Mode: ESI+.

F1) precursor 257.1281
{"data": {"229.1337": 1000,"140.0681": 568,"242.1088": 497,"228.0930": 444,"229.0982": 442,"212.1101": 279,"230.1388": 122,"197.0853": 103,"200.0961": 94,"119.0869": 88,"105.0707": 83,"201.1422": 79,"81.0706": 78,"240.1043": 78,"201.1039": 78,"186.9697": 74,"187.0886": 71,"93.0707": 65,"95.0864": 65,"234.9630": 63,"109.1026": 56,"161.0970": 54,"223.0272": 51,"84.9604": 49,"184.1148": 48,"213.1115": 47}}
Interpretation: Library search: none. No confident formula. Precursor loses CO to 229.1337. Low-mass fragments fit 105.0707 C8H9+, 95.0864 C7H11+, 93.0707 C7H9+, 81.0706 C6H9+. Observed at 201 s.

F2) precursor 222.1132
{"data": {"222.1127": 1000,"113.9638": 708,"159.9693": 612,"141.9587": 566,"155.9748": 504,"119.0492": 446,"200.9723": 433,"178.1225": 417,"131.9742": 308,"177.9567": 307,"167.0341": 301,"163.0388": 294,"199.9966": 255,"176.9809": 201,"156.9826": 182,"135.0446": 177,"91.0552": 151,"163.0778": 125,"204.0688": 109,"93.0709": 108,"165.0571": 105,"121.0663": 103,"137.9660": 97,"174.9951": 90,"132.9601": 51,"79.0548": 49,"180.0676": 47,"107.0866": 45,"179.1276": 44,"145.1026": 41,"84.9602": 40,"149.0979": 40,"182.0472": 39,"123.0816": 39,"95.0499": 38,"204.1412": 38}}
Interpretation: Composition C12H16NO3+; not identified further. A better scan would help confirm this. Some main peaks are unassigned, so the spectrum may be mixed. Observed at 203 s.

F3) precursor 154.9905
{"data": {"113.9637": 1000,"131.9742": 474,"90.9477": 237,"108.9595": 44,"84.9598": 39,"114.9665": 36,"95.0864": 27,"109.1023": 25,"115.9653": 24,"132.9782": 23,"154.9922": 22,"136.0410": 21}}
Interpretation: Likely inorganic or metal-containing ion. Observed at 204 s.

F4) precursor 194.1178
{"data": {"194.1176": [1000, "precursor"],"135.0441": [533, "C8H7O2+ loss of C3H9N"],"178.0499": 149,"113.9637": 125,"150.0550": [93, "C8H8NO2+ loss of C3H8"],"131.9742": 67,"136.0475": 48,"107.0491": [39, "C7H7O+ loss of C4H9NO"],"166.0501": 39,"110.0600": [26, "C6H8NO+ loss of C5H8O"],"109.9589": 22,"95.0493": 19,"172.9778": 16,"93.0699": 14,"149.9613": 14,"163.0392": 12,"138.0551": 12,"140.0703": 12,"137.0957": 12}}
Interpretation: Ion C11H16NO2+, likely [M+H]+ of C11H15NO2; structure open. Observed at 205 s.

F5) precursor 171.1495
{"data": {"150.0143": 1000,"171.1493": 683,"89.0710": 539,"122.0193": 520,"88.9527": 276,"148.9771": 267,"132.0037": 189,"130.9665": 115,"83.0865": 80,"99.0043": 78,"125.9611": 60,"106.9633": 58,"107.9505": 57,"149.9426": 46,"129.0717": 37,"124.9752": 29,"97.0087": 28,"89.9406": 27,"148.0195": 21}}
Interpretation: Best ion formula, uncertain: C9H19N2O+. The call may need more than this one scan. Some main peaks are unassigned, so the spectrum may be mixed. Observed at 206 s.

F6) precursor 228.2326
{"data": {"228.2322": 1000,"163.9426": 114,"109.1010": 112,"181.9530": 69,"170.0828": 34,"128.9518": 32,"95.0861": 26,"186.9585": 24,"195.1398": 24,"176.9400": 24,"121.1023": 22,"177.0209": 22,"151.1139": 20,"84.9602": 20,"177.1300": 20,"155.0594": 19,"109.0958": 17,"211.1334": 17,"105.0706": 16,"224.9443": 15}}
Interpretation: Best ion formula, uncertain: C14H30NO+. Observed at 206 s.

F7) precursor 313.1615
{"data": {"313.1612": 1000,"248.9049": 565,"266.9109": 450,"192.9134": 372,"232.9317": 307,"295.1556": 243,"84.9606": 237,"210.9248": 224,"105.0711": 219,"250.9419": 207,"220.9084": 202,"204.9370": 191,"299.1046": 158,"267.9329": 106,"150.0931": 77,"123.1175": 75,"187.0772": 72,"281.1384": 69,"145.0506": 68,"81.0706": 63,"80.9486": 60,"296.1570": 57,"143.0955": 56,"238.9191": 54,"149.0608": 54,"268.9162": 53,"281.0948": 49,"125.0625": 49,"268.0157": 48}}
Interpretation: Best ion formula, uncertain: C14H26NaO6+. A better scan would help confirm this. Some main peaks are unassigned, so the spectrum may be mixed. Observed at 208 s.

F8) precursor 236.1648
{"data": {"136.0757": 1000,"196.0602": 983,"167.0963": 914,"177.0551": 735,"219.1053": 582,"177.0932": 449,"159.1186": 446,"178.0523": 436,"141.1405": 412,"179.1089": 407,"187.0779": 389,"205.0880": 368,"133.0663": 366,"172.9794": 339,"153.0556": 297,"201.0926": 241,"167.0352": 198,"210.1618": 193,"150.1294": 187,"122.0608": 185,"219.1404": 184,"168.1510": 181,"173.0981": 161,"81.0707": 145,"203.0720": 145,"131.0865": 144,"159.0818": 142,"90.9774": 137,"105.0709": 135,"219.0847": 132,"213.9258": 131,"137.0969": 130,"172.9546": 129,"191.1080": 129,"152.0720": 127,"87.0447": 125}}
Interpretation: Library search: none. No confident formula. Low-mass fragments fit 137.0969 C9H13O+, 122.0608 C7H8NO+, 87.0447 C4H7O2+, 81.0707 C6H9+. Observed at 209 s.

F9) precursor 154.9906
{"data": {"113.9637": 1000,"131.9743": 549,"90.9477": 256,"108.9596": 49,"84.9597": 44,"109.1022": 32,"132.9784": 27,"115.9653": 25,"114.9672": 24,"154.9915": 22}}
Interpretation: Likely inorganic or metal-containing ion. Observed at 210 s.

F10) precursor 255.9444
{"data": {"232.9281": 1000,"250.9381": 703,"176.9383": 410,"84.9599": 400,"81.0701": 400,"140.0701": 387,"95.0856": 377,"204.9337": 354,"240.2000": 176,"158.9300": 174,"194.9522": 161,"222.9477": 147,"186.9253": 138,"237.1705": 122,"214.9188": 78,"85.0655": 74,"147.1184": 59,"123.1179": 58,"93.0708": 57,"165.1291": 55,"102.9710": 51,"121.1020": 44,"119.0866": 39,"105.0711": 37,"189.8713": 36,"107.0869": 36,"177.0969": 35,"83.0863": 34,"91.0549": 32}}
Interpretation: Likely inorganic or metal-containing ion. Observed at 210 s.

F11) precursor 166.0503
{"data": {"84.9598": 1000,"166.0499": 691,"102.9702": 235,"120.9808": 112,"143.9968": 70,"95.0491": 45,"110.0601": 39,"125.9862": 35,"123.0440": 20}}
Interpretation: Likely calcium adduct ion: CaC2H12N3O3+. Observed at 211 s.

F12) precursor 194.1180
{"data": {"194.1176": [1000, "precursor"],"135.0441": [558, "C8H7O2+ loss of C3H9N"],"178.0499": 138,"113.9637": 132,"150.0549": [102, "C8H8NO2+ loss of C3H8"],"131.9743": 71,"136.0475": 64,"107.0491": [42, "C7H7O+ loss of C4H9NO"],"166.0499": 40,"110.0602": 21,"149.9618": 17,"109.9584": 15,"95.0492": 14,"122.0601": 14,"172.9770": 14,"137.0472": 13,"81.0700": 13,"140.0706": 13,"93.0701": 12}}
Interpretation: Ion C11H16NO2+, likely [M+H]+ of C11H15NO2; structure open. Observed at 212 s.

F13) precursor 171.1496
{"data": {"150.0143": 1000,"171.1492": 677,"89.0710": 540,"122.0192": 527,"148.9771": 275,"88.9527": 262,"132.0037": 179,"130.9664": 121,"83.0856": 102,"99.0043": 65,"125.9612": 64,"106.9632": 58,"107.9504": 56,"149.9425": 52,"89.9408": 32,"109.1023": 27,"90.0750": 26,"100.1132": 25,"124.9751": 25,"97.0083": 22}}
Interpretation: Best ion formula, uncertain: C9H19N2O+. The call may need more than this one scan. Some main peaks are unassigned, so the spectrum may be mixed. Observed at 212 s.

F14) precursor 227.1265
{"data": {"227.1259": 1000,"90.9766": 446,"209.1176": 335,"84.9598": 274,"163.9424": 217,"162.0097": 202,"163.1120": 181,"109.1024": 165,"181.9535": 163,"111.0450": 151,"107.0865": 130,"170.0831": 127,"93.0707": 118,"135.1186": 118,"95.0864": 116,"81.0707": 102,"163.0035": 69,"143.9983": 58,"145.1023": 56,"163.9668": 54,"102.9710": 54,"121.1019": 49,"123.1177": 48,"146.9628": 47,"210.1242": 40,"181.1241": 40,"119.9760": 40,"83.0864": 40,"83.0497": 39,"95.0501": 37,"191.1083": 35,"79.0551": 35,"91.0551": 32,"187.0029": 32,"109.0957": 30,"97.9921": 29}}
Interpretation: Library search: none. No confident formula. Low-mass fragments fit 163.1120 C11H15O+, 121.1019 C9H13+, 83.0864 C6H11+, 83.0497 C5H7O+. Observed at 215 s.

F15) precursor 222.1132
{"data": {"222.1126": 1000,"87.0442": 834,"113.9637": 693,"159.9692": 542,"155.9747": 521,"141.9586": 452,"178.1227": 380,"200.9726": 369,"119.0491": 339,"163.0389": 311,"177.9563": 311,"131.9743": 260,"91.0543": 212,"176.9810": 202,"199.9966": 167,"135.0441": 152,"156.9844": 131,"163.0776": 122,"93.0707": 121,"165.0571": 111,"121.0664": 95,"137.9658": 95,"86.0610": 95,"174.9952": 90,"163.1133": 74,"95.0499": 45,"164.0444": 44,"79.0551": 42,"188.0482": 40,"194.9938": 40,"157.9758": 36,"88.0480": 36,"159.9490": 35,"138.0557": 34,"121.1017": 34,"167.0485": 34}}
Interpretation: Best ion formula, uncertain: C12H16NO3+. A better scan would help confirm this. Some main peaks are unassigned, so the spectrum may be mixed. Observed at 215 s.

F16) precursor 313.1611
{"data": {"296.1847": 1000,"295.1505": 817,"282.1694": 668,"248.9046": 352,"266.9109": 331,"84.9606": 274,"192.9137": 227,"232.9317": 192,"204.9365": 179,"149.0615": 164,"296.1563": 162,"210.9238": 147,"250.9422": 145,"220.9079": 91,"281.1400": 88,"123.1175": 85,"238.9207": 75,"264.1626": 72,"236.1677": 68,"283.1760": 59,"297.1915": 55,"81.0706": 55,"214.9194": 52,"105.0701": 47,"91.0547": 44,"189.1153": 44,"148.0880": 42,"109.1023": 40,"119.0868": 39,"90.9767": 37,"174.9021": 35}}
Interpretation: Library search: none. No confident formula. Precursor loses H2O to 295.1505. Low-mass fragments fit 123.1175 C9H15+, 81.0706 C6H9+. Observed at 216 s.

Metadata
Source: Zea mays with Bacillus subtilis
MS platform: Q-Exactive
Preparation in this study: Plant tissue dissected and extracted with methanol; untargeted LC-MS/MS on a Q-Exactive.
This injection: treatment: Bacillus subtilis inoculation; extract: methanol; material: corn plant tissue
Project: Corn-Bacillus Interaction V
Accession: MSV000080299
